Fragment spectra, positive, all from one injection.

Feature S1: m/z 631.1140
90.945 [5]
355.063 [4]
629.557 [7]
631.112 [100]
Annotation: Reads as inorganic or metal-containing ion. tR 8.2 min.

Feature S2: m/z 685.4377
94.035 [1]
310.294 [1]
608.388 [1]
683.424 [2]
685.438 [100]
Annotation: Ion formula C42H63NaO4P+; adduct and structure open. Another ion of the same compound would help confirm this. tR 8.2 min.

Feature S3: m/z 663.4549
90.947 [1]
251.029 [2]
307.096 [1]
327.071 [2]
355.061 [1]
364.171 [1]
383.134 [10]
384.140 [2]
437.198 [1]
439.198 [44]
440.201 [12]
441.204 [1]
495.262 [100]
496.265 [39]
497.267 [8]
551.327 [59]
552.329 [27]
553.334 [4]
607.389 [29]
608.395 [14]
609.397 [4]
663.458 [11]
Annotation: Ion formula C42H64O4P+; adduct and structure open. A better scan would help confirm this. tR 8.3 min.

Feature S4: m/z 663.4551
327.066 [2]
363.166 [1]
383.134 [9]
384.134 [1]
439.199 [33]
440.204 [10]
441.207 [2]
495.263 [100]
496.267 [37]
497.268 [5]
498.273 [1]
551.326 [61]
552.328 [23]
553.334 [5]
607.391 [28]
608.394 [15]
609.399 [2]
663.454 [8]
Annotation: Ion formula C42H64O4P+; adduct and structure open. A better scan would help confirm this. tR 8.3 min.

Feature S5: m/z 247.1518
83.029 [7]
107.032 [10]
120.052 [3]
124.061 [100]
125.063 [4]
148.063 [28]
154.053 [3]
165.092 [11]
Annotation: No annotation. tR 8.4 min.

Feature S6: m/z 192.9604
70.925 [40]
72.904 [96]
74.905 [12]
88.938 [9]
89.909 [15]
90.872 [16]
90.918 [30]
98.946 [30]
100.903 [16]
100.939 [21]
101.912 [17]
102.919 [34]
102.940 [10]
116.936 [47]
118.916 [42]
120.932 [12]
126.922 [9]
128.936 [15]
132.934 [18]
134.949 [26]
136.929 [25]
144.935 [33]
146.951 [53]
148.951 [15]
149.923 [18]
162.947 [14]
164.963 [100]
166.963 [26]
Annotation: Reads as inorganic or metal-containing ion. tR 9.4 min.

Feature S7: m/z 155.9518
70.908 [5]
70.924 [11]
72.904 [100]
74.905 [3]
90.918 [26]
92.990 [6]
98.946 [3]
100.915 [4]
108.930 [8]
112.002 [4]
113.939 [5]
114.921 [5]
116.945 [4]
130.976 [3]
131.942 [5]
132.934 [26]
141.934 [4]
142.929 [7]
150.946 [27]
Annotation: Reads as inorganic or metal-containing ion. tR 9.5 min.

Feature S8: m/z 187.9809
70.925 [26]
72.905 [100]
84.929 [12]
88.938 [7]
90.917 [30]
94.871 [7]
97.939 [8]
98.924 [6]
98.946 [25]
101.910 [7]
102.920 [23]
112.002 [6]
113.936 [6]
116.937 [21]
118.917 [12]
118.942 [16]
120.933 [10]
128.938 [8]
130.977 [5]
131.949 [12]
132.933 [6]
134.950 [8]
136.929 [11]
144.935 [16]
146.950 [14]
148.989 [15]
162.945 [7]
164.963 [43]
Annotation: Reads as inorganic or metal-containing ion. tR 9.5 min.

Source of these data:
Mass spectrometer: impact HD
Run type: pooled QC
Title: Human Skin Microbiome Isolates
